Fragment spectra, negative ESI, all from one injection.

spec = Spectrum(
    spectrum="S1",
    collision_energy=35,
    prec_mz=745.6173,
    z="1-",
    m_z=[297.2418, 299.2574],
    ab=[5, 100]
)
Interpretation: Formula candidates: C42H86N2O6P- (score 0.26, explains 76%). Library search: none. RT 2.2 min.

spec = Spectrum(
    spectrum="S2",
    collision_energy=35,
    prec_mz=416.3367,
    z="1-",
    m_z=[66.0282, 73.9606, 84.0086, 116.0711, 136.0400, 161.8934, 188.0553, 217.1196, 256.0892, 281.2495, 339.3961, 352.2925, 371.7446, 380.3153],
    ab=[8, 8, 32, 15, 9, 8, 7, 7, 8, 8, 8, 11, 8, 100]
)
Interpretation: Neutral losses: 2 H2O to 380.3153. Formula candidates: C23H46NO5- (score 0.67, explains 55%). Under C23H46NO5-: fragment formulas: 380.3153 C23H42NO3-, 281.2495 C18H33O2-, 136.0400 C7H6NO2-, 116.0711 C5H10NO2-, 84.0086 C3H2NO2-. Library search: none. RT 2.3 min.

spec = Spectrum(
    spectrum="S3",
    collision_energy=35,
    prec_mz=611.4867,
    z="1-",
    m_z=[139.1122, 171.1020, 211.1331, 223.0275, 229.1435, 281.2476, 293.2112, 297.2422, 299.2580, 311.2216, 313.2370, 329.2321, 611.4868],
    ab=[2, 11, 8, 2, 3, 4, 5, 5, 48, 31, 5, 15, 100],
    ann=["C9H15O-", "C9H15O3-", "C12H19O3-", "", "C12H21O4-", "C18H33O2-", "C18H29O3-", "C18H33O3-", "C18H35O3-", "C18H31O4-", "C18H33O4-", "C18H33O5-", "C36H67O7- (precursor)"]
)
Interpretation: Tentative composition C36H67O7-. Estimated probability 0.75. RT 2.4 min.

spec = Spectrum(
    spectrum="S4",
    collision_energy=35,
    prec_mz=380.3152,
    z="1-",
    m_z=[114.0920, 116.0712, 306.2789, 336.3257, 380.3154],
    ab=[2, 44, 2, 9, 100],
    ann=["C6H12NO-", "C5H10NO2-", "C20H36NO- loss of C3H6O2", "C22H42NO- loss of CO2", "C23H42NO3- (precursor)"]
)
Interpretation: A weak lead: FA 18:1 amide of valine, C23H43NO3, [M-H]-. Estimated probability 0.57. RT 2.3 min.

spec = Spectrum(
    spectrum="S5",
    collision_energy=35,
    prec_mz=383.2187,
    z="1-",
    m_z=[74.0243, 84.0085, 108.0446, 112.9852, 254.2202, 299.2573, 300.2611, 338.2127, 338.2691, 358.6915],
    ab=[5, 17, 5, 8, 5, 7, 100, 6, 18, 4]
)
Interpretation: No formula scored well. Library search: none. RT 2.2 min.

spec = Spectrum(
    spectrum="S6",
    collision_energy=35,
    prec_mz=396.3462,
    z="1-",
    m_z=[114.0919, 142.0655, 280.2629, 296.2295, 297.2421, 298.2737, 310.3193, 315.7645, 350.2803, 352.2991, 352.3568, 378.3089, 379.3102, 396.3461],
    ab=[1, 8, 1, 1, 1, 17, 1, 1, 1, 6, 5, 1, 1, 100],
    ann=["C6H12NO-", "", "C18H34NO- loss of C6H12O2", "", "", "C18H36NO2- loss of C6H10O", "", "", "", "", "C23H46NO- loss of CO2", "", "", "C24H46NO3- (precursor)"]
)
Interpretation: Likely formula C24H47NO3 ([M-H]-, ion C24H46NO3-). Estimated probability 0.97. RT 2.2 min.
Ranked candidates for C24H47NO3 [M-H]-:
0.10 CCCCCC(=O)NCCCCCCCCCCCCCCCCCC(=O)O (in silico)
0.90 not listed

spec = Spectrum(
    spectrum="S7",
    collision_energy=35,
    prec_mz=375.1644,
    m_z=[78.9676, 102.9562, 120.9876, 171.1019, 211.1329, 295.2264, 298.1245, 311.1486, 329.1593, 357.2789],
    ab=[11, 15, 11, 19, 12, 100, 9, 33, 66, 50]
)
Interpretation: Tentative composition C17H27O9-. This scan alone may not settle the call. The spectrum may be mixed. RT 2.2 min.

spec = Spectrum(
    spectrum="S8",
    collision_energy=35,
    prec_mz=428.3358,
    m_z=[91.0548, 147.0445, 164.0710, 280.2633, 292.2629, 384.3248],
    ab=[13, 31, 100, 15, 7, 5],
    ann=["C7H7-", "C9H7O2-", "C9H10NO2-", "C18H34NO- loss of C6H12O4", "C19H34NO- loss of C5H12O4", ""]
)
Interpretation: Tentative composition C24H46NO5-. This ion alone may not settle the call. Estimated probability 0.89. The spectrum may be mixed. RT 2.4 min.

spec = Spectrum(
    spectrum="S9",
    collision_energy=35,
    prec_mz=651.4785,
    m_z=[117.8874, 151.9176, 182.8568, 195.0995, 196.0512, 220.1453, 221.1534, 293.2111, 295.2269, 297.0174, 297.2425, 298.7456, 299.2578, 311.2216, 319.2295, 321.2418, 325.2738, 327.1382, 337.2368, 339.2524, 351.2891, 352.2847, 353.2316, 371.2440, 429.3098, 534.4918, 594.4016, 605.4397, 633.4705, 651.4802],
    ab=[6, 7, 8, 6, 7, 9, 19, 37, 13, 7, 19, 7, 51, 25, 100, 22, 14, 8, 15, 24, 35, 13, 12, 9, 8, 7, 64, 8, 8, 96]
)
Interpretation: Formula candidates: C33H67N2O10- (score 0.11, explains 97%). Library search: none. RT 2.2 min.

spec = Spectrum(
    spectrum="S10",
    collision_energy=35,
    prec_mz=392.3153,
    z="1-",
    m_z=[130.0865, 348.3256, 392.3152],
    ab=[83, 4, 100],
    ann=["C6H12NO2-", "C23H42NO- loss of CO2", "C24H42NO3- (precursor)"]
)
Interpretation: Probably FA 18:2 amide of leucine, C24H43NO3, as [M-H]-. Estimated probability 0.78. RT 2.2 min.

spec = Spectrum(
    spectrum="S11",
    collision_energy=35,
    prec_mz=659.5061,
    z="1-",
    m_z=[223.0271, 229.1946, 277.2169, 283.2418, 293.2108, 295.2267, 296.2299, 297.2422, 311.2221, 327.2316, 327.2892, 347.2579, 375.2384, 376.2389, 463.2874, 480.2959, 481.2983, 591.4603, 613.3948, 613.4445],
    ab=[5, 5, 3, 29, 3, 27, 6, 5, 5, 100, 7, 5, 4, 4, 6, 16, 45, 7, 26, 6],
    ann=["", "C17H25-", "", "C21H31-", "", "C18H31O3-", "", "C18H33O3-", "", "", "", "", "", "", "", "", "", "C35H64N2O3P- loss of CH8O3", "", ""]
)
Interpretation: Tentative composition C36H72N2O6P-. This scan alone may not settle the call. Estimated probability 0.79. RT 2.4 min.

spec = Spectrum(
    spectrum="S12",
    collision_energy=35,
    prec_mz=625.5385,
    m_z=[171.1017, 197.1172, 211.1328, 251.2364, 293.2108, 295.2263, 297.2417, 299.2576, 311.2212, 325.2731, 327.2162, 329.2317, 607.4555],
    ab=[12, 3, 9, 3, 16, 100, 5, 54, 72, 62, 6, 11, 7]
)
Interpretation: Formula candidates: C38H73O6- (score 0.72, explains 94%). Under C38H73O6-: main product ions: 329.2317 C18H33O5-, 327.2162 C18H31O5-, 325.2731 C20H37O3-, 311.2212 C18H31O4-, 299.2576 C18H35O3-, 297.2417 C18H33O3-, 295.2263 C18H31O3-, 293.2108 C18H29O3-, 211.1328 C12H19O3-, 171.1017 C9H15O3-. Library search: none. The spectrum may be mixed. RT 2.2 min.

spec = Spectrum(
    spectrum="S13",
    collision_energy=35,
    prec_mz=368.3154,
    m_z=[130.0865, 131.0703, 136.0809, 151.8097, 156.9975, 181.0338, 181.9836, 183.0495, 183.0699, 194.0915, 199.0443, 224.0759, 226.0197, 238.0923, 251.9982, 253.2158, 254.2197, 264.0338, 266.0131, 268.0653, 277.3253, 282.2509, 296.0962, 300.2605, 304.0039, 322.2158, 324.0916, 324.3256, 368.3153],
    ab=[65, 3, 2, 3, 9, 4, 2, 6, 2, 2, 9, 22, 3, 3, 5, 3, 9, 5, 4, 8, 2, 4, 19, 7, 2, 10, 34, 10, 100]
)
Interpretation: [M-H]- of C22H43NO3; a weak lead is Leu-C16:0, CCCCCCCCCCCCCCCC(=O)NC(CC(C)C)C(=O)O or something close to it. RT 2.4 min.

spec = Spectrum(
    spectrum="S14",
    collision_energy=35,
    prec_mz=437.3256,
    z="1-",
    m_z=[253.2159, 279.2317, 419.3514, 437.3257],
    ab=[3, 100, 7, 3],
    ann=["", "C18H31O2- loss of C8H14O3", "", "C26H45O5- (precursor)"]
)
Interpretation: Tentative composition C26H45O5-. RT 2.4 min.

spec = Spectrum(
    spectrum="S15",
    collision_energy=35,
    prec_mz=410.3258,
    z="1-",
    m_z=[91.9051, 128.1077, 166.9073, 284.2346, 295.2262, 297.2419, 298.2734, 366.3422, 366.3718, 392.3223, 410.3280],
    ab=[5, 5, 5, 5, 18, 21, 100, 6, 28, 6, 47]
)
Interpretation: Formula candidates: C24H44NO4- (score 0.61, explains 62%). Top candidate: [M-H]- of C24H45NO4. Under C24H44NO4-: main product ions: 298.2734 C18H36NO2-, 297.2419 C18H33O3-, 295.2262 C18H31O3-, 128.1077 C7H14NO-. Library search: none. RT 2.3 min.

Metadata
Sample origin: Homo sapiens
Mass spectrometer: Obitrap ID-X Tribrid
Method: HILIC, negative ESI, metabolomics
Decomposition stage: Skeletonised
Clinical group: deceased body donor
Material: tibial bone
Time: 872 days post-mortem
Data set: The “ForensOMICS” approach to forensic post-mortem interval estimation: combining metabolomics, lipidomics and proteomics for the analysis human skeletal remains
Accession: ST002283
